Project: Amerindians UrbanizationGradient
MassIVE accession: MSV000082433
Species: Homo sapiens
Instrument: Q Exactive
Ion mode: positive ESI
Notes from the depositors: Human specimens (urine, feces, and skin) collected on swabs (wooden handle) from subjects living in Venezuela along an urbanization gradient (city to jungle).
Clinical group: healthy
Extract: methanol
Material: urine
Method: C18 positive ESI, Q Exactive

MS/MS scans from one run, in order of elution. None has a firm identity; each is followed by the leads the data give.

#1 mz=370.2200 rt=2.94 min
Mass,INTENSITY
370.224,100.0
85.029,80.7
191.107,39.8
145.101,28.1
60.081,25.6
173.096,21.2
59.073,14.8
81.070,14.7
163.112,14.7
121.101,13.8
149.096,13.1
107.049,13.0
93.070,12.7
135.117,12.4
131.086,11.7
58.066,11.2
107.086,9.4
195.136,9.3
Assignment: Likely formula C19H31NO6 ([M+H]+, ion C19H32NO6+). Class: Fatty Acyls. Estimated probability 0.79.
Peak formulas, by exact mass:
370.224 C19H32NO6+ precursor
191.107 C12H15O2+ loss of C7H17NO4
173.096 C12H13O+ loss of C7H19NO5
163.112 C11H15O+
149.096 C10H13O+
145.101 C11H13+
135.117 C10H15+
131.086 C10H11+
121.101 C9H13+
107.086 C8H11+
107.049 C7H7O+
93.070 C7H9+
85.029 C4H5O2+
81.070 C6H9+
60.081 C3H10N+
58.066 C3H8N+

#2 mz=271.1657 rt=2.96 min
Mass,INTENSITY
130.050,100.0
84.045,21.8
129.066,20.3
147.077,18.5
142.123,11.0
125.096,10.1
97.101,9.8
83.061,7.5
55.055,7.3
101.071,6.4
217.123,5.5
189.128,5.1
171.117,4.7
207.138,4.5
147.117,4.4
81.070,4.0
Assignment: Likely formula C13H22N2O4 ([M+H]+, ion C13H23N2O4+). Class: Carboxylic acids and derivatives. Estimated probability 0.90.
Peak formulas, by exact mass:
147.117 C11H15+ loss of C2H8N2O4
147.077 C5H11N2O3+ loss of C8H12O
142.123 C8H16NO+ loss of C5H7NO3
130.050 C5H8NO3+ loss of C8H15NO
129.066 C5H9N2O2+ loss of C8H14O2
125.096 C8H13O+ loss of C5H10N2O3
101.071 C4H9N2O+ loss of C9H14O3
97.101 C7H13+ loss of C6H10N2O4
84.045 C4H6NO+ loss of C9H17NO3
83.061 C4H7N2+ loss of C9H16O4
81.070 C6H9+ loss of C7H14N2O4
55.055 C4H7+

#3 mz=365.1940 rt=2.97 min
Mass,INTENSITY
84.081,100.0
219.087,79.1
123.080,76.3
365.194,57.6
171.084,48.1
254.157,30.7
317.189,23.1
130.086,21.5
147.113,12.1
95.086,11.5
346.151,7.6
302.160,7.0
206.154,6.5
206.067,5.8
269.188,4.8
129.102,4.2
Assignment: Low-mass fragments fit 147.113 C6H15N2O2+, 95.086 C7H11+, 84.081 C5H10N+. Often a marker: 84.081 (lysine or pipecolate immonium); isomers are possible. Formula candidates: C16H33N2O3S2+, score 0.43. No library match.

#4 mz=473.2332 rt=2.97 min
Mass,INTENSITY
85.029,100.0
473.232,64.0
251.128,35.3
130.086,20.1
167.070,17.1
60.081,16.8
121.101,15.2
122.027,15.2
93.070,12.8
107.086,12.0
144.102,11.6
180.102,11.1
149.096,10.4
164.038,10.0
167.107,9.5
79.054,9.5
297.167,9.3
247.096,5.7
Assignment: Best ion formula, uncertain: C22H37N2O7S+. Estimated probability 0.78.
Structure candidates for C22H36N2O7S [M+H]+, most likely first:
CCC=CCC=CC(CC(=O)OC(CC(=O)[O-])C[N+](C)(C)C)SCC(NC(C)=O)C(=O)O (in silico) 0.13
something else 0.87
Peak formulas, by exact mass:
473.232 C22H37N2O7S+ precursor
251.128 C14H19O4+
247.096 C14H15O4+
180.102 C10H14NO2+
167.107 C10H15O2+
167.070 C9H11O3+
164.038 C5H10NO3S+
149.096 C10H13O+
144.102 C7H14NO2+
130.086 C6H12NO2+
122.027 C3H8NO2S+
121.101 C9H13+
107.086 C8H11+
93.070 C7H9+
85.029 C4H5O2+
79.054 C6H7+
60.081 C3H10N+

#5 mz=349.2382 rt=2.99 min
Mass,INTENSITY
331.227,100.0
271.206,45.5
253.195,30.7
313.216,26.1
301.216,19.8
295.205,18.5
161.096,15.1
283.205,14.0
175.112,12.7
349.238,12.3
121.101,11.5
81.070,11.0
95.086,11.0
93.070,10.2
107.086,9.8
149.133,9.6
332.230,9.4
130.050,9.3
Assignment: Tentatively Alfadolone, CC12CC(=O)C3C(CCC4CC(O)CCC43C)C1CCC2C(=O)CO (C21H32O4, [M+H]+). Class: Steroids and steroid derivatives. Estimated probability 0.53.
Structure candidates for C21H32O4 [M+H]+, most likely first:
Alfadolone, CC12CC(=O)C3C(CCC4CC(O)CCC43C)C1CCC2C(=O)CO 0.53
CC(=O)C1(O)CCC2C3CCC4CC(O)CCC4(C)C3C(=O)CC21C 0.19
CC12CCC3C(CCC4=CC(=O)CC(O)C43C)C1CCC2C(O)CO 0.05
CC(=O)C1CCC2C3CCC4CC(O)C(O)CC4(C)C3C(=O)CC12C 0.03
something else 0.20
Peak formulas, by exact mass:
349.238 C21H33O4+ precursor
331.227 C21H31O3+ loss of H2O
313.216 C21H29O2+ loss of 2 H2O
301.216 C20H29O2+ loss of CH4O2
295.205 C21H27O+ loss of 3 H2O
283.205 C20H27O+ loss of CH6O3
271.206 C19H27O+ loss of C2H6O3
253.195 C19H25+ loss of C2H8O4
175.112 C12H15O+ loss of C9H18O3
161.096 C11H13O+ loss of C10H20O3
149.133 C11H17+
121.101 C9H13+
107.086 C8H11+
95.086 C7H11+
93.070 C7H9+
81.070 C6H9+

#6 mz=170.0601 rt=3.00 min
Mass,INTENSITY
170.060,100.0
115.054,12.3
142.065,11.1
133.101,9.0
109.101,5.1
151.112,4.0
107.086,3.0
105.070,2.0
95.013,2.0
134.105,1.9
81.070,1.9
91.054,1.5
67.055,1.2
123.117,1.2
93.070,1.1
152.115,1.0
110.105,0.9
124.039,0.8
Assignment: The ion is C11H8NO+.

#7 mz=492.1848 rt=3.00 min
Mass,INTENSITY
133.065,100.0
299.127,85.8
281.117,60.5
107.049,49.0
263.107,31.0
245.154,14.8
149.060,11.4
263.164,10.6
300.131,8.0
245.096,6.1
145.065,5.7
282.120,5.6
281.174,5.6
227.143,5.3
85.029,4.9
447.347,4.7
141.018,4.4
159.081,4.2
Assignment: Tentatively Enterolactone 3''-glucuronide, O=C1OCC(Cc2cccc(OC3OC(C(=O)O)C(O)C(O)C3O)c2)C1Cc1cccc(O)c1 or a related isomer (C24H26O10, [M+NH4]+). Class: Lignan glycosides. Estimated probability 0.52.
Structure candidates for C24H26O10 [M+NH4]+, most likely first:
Enterolactone 3''-glucuronide, O=C1OCC(Cc2cccc(OC3OC(C(=O)O)C(O)C(O)C3O)c2)C1Cc1cccc(O)c1 0.26
Enterolactone 3'-glucuronide, O=C1OCC(Cc2cccc(O)c2)C1Cc1cccc(OC2OC(C(=O)O)C(O)C(O)C2O)c1 0.24
something else 0.50
Peak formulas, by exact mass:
299.127 C18H19O4+ loss of C6H11NO6
281.174 C16H25O4+
281.117 C18H17O3+
263.164 C16H23O3+
263.107 C18H15O2+
245.154 C16H21O2+
245.096 C18H13O+
227.143 C16H19O+
159.081 C11H11O+
149.060 C9H9O2+
145.065 C10H9O+
141.018 C6H5O4+
133.065 C9H9O+
107.049 C7H7O+
85.029 C4H5O2+

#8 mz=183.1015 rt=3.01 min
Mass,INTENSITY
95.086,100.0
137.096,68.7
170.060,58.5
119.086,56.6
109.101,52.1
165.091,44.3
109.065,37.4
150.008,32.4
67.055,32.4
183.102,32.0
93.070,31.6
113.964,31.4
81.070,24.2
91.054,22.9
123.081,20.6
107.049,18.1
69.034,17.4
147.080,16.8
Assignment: Likely formula C10H14O3 ([M+H]+, ion C10H15O3+). Estimated probability 0.78.
Peak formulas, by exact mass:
183.102 C10H15O3+ precursor
165.091 C10H13O2+ loss of H2O
147.080 C10H11O+ loss of 2 H2O
137.096 C9H13O+ loss of CH2O2
123.081 C8H11O+ loss of C2H4O2
119.086 C9H11+ loss of CH2O2 + H2O
109.101 C8H13+ loss of C2H2O3
109.065 C7H9O+ loss of C3H6O2
107.049 C7H7O+ loss of C3H8O2
95.086 C7H11+ loss of C3H4O3
93.070 C7H9+ loss of C3H6O3
91.054 C7H7+ loss of C3H8O3
81.070 C6H9+ loss of C4H6O3
69.034 C4H5O+ loss of C6H10O2
67.055 C5H7+ loss of C5H8O3

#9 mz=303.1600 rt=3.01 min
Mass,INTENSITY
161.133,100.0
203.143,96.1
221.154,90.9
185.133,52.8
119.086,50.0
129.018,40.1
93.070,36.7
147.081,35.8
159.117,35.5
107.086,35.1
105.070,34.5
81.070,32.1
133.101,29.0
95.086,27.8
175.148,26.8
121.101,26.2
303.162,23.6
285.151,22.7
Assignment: Best ion formula, uncertain: C18H23O4+. May be an in-source fragment. Estimated probability 0.83.
Peak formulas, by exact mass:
303.162 C18H23O4+ precursor
221.154 C14H21O2+ loss of C4H2O2
203.143 C14H19O+ loss of C4H4O3
185.133 C14H17+ loss of C4H6O4
175.148 C13H19+ loss of C5H4O4
161.133 C12H17+ loss of C6H6O4
159.117 C12H15+ loss of C6H8O4
147.081 C10H11O+ loss of C8H12O3
133.101 C10H13+ loss of C8H10O4
129.018 C5H5O4+ loss of C13H18
121.101 C9H13+ loss of C9H10O4
119.086 C9H11+ loss of C9H12O4
107.086 C8H11+ loss of C10H12O4
105.070 C8H9+ loss of C10H14O4
95.086 C7H11+
93.070 C7H9+
81.070 C6H9+

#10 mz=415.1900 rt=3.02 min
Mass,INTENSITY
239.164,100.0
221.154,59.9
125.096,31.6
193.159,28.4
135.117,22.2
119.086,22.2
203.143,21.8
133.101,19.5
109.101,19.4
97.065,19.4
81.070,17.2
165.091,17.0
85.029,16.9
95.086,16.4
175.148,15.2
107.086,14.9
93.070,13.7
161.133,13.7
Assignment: Formula candidates: C27H27O4+, score 0.75. Assuming C27H27O4+: fragments: 203.143 C14H19O+, 175.148 C13H19+, 165.091 C10H13O2+, 161.133 C12H17+, 135.117 C10H15+, 133.101 C10H13+, 125.096 C8H13O+, 119.086 C9H11+, 109.101 C8H13+, 107.086 C8H11+, 97.065 C6H9O+, 95.086 C7H11+, 93.070 C7H9+, 85.029 C4H5O2+, 81.070 C6H9+. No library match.

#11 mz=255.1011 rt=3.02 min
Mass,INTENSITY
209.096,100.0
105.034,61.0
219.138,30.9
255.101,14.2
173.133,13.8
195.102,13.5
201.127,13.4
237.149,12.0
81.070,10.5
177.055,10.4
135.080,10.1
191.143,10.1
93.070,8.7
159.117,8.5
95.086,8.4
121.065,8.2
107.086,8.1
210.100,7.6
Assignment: Tentatively Ketoprofen, CC(C(=O)O)c1cccc(C(=O)c2ccccc2)c1 (C16H14O3, [M+H]+). Class: Benzene and substituted derivatives. Estimated probability 0.69.
Structure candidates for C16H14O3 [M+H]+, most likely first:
Ketoprofen, CC(C(=O)O)c1cccc(C(=O)c2ccccc2)c1 0.69
something else 0.31
Peak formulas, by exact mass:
255.101 C16H15O3+ precursor
209.096 C15H13O+ loss of CH2O2
177.055 C10H9O3+ loss of C6H6
135.080 C9H11O+ loss of C7H4O2
121.065 C8H9O+ loss of C8H6O2
107.086 C8H11+ loss of C8H4O3
105.034 C7H5O+ loss of C9H10O2
93.070 C7H9+ loss of C9H6O3
81.070 C6H9+ loss of C10H6O3

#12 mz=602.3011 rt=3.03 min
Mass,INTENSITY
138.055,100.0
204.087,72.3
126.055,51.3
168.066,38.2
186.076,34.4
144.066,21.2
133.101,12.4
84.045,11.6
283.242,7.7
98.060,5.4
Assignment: Best ion formula, uncertain: C29H48NO10S+. Estimated probability 0.61.
Peak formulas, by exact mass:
283.242 C21H31+
204.087 C8H14NO5+
186.076 C8H12NO4+
168.066 C8H10NO3+
144.066 C6H10NO3+
138.055 C7H8NO2+
133.101 C10H13+
126.055 C6H8NO2+
98.060 C5H8NO+
84.045 C4H6NO+

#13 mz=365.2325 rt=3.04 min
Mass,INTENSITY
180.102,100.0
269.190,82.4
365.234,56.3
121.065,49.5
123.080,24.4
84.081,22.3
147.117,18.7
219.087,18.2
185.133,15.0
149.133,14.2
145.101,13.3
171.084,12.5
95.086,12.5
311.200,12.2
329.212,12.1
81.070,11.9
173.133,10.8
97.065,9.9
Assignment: Losses from the precursor: 2 H2O to 329.212. Low-mass fragments fit 173.133 C13H17+, 149.133 C11H17+, 147.117 C11H15+, 145.101 C11H13+, 97.065 C6H9O+, 95.086 C7H11+, 84.081 C5H10N+, 81.070 C6H9+. Often a marker: 84.081 (lysine or pipecolate immonium); isomers are possible. No formula scored well. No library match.

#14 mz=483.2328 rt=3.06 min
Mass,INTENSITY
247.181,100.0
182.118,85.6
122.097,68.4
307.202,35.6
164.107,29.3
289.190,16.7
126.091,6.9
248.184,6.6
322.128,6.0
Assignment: Losses from the precursor: C6H8O6 to 307.202. Formula candidates: C23H35N2O9+, score 0.68. Top candidate: [M+H]+ of C23H34N2O9. Assuming C23H35N2O9+: fragments: 322.128 C16H20NO6+, 307.202 C17H27N2O3+, 289.190 C17H25N2O2+, 247.181 C15H23N2O+, 182.118 C10H16NO2+, 164.107 C10H14NO+, 126.091 C7H12NO+, 122.097 C8H12N+. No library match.

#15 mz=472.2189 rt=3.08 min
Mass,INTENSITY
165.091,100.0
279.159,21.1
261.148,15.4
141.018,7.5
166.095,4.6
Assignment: [M+NH4]+ of C22H30O10; probably alpha-CEHC glucuronide, Cc1c(C)c2c(c(C)c1OC1OC(C(=O)O)C(O)C(O)C1O)CCC(C)(CCC(=O)O)O2 or a near isomer. Class: Organooxygen compounds. Estimated probability 0.86.
Structure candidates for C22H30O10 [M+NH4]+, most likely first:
alpha-CEHC glucuronide, Cc1c(C)c2c(c(C)c1OC1OC(C(=O)O)C(O)C(O)C1O)CCC(C)(CCC(=O)O)O2 0.36
something else 0.64
Peak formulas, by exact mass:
279.159 C16H23O4+ loss of C6H11NO6
261.148 C16H21O3+
165.091 C10H13O2+
141.018 C6H5O4+

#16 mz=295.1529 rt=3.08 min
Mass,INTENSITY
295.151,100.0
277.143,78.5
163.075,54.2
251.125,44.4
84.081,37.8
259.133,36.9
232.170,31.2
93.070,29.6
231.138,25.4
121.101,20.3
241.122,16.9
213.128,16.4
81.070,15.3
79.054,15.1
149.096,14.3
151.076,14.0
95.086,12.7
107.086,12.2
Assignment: Losses from the precursor: H2O to 277.143, 2 H2O to 259.133, 3 H2O to 241.122, CH2O2 + H2O to 231.138. Low-mass fragments fit 149.096 C10H13O+, 121.101 C9H13+, 107.086 C8H11+, 95.086 C7H11+, 93.070 C7H9+, 84.081 C5H10N+, 81.070 C6H9+, 79.054 C6H7+. Often a marker: 84.081 (lysine or pipecolate immonium); isomers are possible. No formula scored well. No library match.

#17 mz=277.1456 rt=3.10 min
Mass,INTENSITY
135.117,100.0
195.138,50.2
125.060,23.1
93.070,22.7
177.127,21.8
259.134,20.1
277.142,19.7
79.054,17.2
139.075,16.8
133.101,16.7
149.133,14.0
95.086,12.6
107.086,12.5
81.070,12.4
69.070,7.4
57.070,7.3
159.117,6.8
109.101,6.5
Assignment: Best ion formula, uncertain: C16H21O4+. Estimated probability 0.79.
Peak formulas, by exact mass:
277.142 C16H21O4+ precursor
259.134 C16H19O3+ loss of H2O
195.138 C12H19O2+ loss of C4H2O2
177.127 C12H17O+ loss of C4H4O3
159.117 C12H15+ loss of C4H6O4
149.133 C11H17+ loss of C5H4O4
139.075 C8H11O2+ loss of C8H10O2
135.117 C10H15+ loss of C6H6O4
133.101 C10H13+ loss of C6H8O4
125.060 C7H9O2+ loss of C9H12O2
109.101 C8H13+ loss of C8H8O4
107.086 C8H11+ loss of C8H10O4
95.086 C7H11+ loss of C9H10O4
93.070 C7H9+ loss of C9H12O4
81.070 C6H9+ loss of C10H12O4
79.054 C6H7+ loss of C10H14O4
69.070 C5H9+
57.070 C4H9+

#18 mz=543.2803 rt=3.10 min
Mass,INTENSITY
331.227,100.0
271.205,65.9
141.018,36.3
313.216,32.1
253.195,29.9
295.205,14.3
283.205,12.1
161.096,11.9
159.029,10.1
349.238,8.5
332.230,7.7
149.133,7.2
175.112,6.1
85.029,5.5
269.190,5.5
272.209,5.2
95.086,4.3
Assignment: Tentatively Cortolone-3-glucuronide, CC12CC(OC3OC(C(=O)O)C(O)C(O)C3O)CCC1CCC1C2C(=O)CC2(C)C1CCC2(O)C(O)CO or a related isomer (C27H42O11, [M+H]+). Class: Steroids and steroid derivatives. Estimated probability 0.50.
Structure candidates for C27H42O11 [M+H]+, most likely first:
CC12CCC(OC3OC(C(=O)O)C(O)C(O)C3O)CC1CCC1C2C(=O)CC2(C)C1CCC2(O)C(O)CO 0.16
Cortolone-3-glucuronide, CC12CC(OC3OC(C(=O)O)C(O)C(O)C3O)CCC1CCC1C2C(=O)CC2(C)C1CCC2(O)C(O)CO 0.07
CC12CCC(O)CC1CCC1C2C(O)CC2(C)C1CCC2(O)C(=O)COC1OC(C(=O)O)C(O)C(O)C1O 0.04
something else 0.73
Peak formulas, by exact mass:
349.238 C21H33O4+ loss of C6H10O7
331.227 C21H31O3+
313.216 C21H29O2+
295.205 C21H27O+
283.205 C20H27O+
271.205 C19H27O+
269.190 C19H25O+
253.195 C19H25+
175.112 C12H15O+
161.096 C11H13O+
159.029 C6H7O5+
149.133 C11H17+
141.018 C6H5O4+
95.086 C7H11+
85.029 C4H5O2+

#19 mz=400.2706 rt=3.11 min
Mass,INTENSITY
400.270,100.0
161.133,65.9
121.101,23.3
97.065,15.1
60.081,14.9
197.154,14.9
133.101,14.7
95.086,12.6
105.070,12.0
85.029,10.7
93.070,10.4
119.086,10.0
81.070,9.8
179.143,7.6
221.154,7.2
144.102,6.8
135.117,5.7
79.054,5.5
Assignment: A weak lead: CAR 14:2;O2, C21H37NO6, [M+H]+. Estimated probability 0.59.
Peak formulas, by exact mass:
400.270 C21H38NO6+ precursor
221.154 C14H21O2+ loss of C7H17NO4
197.154 C12H21O2+
179.143 C12H19O+
161.133 C12H17+
144.102 C7H14NO2+
135.117 C10H15+
133.101 C10H13+
121.101 C9H13+
119.086 C9H11+
105.070 C8H9+
97.065 C6H9O+
95.086 C7H11+
93.070 C7H9+
85.029 C4H5O2+
81.070 C6H9+
79.054 C6H7+
60.081 C3H10N+

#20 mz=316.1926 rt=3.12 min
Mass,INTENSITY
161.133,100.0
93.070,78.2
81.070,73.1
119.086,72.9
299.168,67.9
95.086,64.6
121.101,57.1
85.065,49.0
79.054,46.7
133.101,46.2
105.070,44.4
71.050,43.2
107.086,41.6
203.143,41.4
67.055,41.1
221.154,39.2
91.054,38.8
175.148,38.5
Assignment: Best ion formula, uncertain: C16H30NO3S+. Estimated probability 0.78.
Peak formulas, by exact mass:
299.168 C16H27O3S+ loss of NH3
221.154 C14H21O2+ loss of C2H9NOS
203.143 C14H19O+ loss of C2H11NO2S
175.148 C13H19+ loss of C3H11NO3S
161.133 C12H17+ loss of C4H13NO3S
133.101 C10H13+ loss of C6H17NO3S
121.101 C9H13+ loss of C7H17NO3S
119.086 C9H11+ loss of C7H19NO3S
107.086 C8H11+
105.070 C8H9+
95.086 C7H11+
93.070 C7H9+
91.054 C7H7+
85.065 C5H9O+
81.070 C6H9+
79.054 C6H7+
71.050 C4H7O+
67.055 C5H7+

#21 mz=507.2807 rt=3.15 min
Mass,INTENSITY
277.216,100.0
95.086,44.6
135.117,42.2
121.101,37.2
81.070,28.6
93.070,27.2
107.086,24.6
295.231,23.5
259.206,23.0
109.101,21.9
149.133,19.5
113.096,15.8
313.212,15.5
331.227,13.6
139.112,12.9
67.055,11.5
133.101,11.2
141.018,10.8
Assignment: Likely formula C24H42O11 ([M+H]+, ion C24H43O11+). Estimated probability 0.81.
Peak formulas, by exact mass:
331.227 C21H31O3+ loss of C3H12O8
277.216 C18H29O2+
259.206 C18H27O+
149.133 C11H17+
141.018 C6H5O4+
139.112 C9H15O+
135.117 C10H15+
133.101 C10H13+
121.101 C9H13+
113.096 C7H13O+
109.101 C8H13+
107.086 C8H11+
95.086 C7H11+
93.070 C7H9+
81.070 C6H9+
67.055 C5H7+

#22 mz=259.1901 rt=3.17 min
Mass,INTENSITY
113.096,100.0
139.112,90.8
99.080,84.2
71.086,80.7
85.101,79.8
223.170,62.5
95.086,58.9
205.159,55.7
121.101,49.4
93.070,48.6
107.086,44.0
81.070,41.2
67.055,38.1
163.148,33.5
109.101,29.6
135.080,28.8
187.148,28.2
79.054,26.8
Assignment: A weak lead: FA 14:1;O2, C14H26O4, [M+H]+. Estimated probability 0.51.
Peak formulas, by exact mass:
223.170 C14H23O2+ loss of 2 H2O
205.159 C14H21O+ loss of 3 H2O
187.148 C14H19+ loss of H8O4
163.148 C12H19+ loss of C2H8O4
139.112 C9H15O+ loss of C5H12O3
135.080 C9H11O+ loss of C5H16O3
121.101 C9H13+ loss of C5H14O4
113.096 C7H13O+ loss of C7H14O3
109.101 C8H13+ loss of C6H14O4
107.086 C8H11+ loss of C6H16O4
99.080 C6H11O+ loss of C8H16O3
95.086 C7H11+ loss of C7H16O4
93.070 C7H9+ loss of C7H18O4
85.101 C6H13+ loss of C8H14O4
81.070 C6H9+ loss of C8H18O4
79.054 C6H7+ loss of C8H20O4
71.086 C5H11+ loss of C9H16O4
67.055 C5H7+ loss of C9H20O4

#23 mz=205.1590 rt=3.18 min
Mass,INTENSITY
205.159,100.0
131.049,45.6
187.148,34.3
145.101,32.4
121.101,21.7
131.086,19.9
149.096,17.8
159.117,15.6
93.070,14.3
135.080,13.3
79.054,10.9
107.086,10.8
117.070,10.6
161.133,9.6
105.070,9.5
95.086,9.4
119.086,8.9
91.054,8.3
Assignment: The ion is C14H21O+. Estimated probability 1.00.
Peak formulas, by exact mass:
205.159 C14H21O+ precursor
187.148 C14H19+ loss of H2O
161.133 C12H17+ loss of C2H4O
159.117 C12H15+ loss of C2H6O
149.096 C10H13O+ loss of C4H8
145.101 C11H13+ loss of C3H8O
135.080 C9H11O+ loss of C5H10
131.086 C10H11+ loss of C4H10O
121.101 C9H13+ loss of C5H8O
119.086 C9H11+ loss of C5H10O
117.070 C9H9+ loss of C5H12O
107.086 C8H11+ loss of C6H10O
105.070 C8H9+ loss of C6H12O
95.086 C7H11+ loss of C7H10O
93.070 C7H9+ loss of C7H12O
91.054 C7H7+ loss of C7H14O
79.054 C6H7+ loss of C8H14O

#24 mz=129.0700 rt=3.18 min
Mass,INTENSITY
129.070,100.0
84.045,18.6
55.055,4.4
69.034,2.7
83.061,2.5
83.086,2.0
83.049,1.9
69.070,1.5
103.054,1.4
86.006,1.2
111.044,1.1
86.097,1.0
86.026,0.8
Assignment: Best ion formula, uncertain: C10H9+.

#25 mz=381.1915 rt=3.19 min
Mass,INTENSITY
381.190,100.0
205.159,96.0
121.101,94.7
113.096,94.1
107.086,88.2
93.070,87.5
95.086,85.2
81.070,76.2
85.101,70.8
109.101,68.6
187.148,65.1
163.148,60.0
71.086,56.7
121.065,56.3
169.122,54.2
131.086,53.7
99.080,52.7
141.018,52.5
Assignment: Best ion formula, uncertain: C20H29O7+. Estimated probability 0.80.
Peak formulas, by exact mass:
381.190 C20H29O7+ precursor
205.159 C14H21O+ loss of C6H8O6
187.148 C14H19+ loss of C6H10O7
169.122 C10H17O2+
163.148 C12H19+
141.018 C6H5O4+
131.086 C10H11+
121.101 C9H13+
121.065 C8H9O+
113.096 C7H13O+
109.101 C8H13+
107.086 C8H11+
99.080 C6H11O+
95.086 C7H11+
93.070 C7H9+
85.101 C6H13+
81.070 C6H9+
71.086 C5H11+
